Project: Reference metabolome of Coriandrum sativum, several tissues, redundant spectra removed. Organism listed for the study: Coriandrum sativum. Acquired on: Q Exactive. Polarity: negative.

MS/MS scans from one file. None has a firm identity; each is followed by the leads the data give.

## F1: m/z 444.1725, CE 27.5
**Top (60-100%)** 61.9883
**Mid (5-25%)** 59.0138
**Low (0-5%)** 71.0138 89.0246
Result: Ranked ion formulas (unconfirmed): C16H30NO13-, score 0.80. If C16H30NO13-: fragment formulas: 89.0246 C3H5O3-, 59.0138 C2H3O2-.

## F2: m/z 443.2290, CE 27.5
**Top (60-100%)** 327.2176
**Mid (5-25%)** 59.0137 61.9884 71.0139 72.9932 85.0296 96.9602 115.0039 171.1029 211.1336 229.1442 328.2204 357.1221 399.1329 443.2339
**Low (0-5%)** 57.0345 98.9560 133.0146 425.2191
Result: Likely formula C22H36O9 ([M-H]-, ion C22H35O9-). Estimated probability 0.84.
Assigned peaks: m/z 443.2339 precursor; m/z 327.2176 C18H31O5-; m/z 229.1442 C12H21O4-; m/z 211.1336 C12H19O3-; m/z 171.1029 C9H15O3-; m/z 133.0146 C4H5O5-; m/z 115.0039 C4H3O4-; m/z 85.0296 C4H5O2-; m/z 72.9932 C2HO3-; m/z 71.0139 C3H3O2-; m/z 59.0137 C2H3O2-

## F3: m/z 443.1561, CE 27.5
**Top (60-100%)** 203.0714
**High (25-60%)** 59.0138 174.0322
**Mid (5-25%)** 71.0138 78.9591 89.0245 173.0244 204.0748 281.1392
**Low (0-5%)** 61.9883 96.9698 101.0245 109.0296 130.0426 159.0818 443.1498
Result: Tentative composition C20H27O11-. Estimated probability 0.81.
Assigned peaks: m/z 281.1392 C15H21O5-; m/z 203.0714 C12H11O3-; m/z 174.0322 C10H6O3-•; m/z 101.0245 C4H5O3-; m/z 89.0245 C3H5O3-; m/z 71.0138 C3H3O2-; m/z 59.0138 C2H3O2-

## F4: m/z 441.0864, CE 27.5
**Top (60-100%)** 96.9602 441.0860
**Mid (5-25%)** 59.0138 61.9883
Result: Ranked ion formulas (unconfirmed): C20H17N4O6S-, score 0.27. Low-mass fragments fit 59.0138 C2H3O2-.

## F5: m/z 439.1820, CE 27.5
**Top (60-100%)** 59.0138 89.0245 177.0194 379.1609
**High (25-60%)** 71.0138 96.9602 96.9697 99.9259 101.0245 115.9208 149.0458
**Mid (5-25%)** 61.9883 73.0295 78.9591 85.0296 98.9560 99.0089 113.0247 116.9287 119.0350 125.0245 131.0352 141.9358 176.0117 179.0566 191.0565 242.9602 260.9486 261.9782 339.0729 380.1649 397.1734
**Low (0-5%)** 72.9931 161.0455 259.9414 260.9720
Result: Likely formula C16H28O10 ([M+CH3COO]-, ion C18H31O12-). Estimated probability 0.78.
Assigned peaks: m/z 397.1734 C16H29O11- (loss of C2H2O); m/z 379.1609 C16H27O10- (loss of C2H4O2); m/z 191.0565 C7H11O6-; m/z 179.0566 C6H11O6-; m/z 177.0194 C9H5O4-; m/z 161.0455 C6H9O5-; m/z 149.0458 C5H9O5-; m/z 131.0352 C5H7O4-; m/z 125.0245 C6H5O3-; m/z 119.0350 C4H7O4-; m/z 113.0247 C5H5O3-; m/z 101.0245 C4H5O3-; m/z 99.0089 C4H3O3-; m/z 89.0245 C3H5O3-; m/z 85.0296 C4H5O2-; m/z 73.0295 C3H5O2-; m/z 72.9931 C2HO3-; m/z 71.0138 C3H3O2-; m/z 59.0138 C2H3O2-

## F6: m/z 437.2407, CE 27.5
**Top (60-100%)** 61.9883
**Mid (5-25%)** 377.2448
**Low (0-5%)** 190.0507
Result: Ranked ion formulas (unconfirmed): C21H33N4O6-, score 0.20.

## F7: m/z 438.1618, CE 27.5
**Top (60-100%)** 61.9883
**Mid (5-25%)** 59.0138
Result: Ranked ion formulas (unconfirmed): C17H28NO12-, score 0.89; C18H32NO7S2-, score 0.08. Low-mass fragments fit 59.0138 C2H3O2-.

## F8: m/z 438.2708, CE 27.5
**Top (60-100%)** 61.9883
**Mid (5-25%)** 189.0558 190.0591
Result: Ranked ion formulas (unconfirmed): C20H40NO9-, score 0.79.
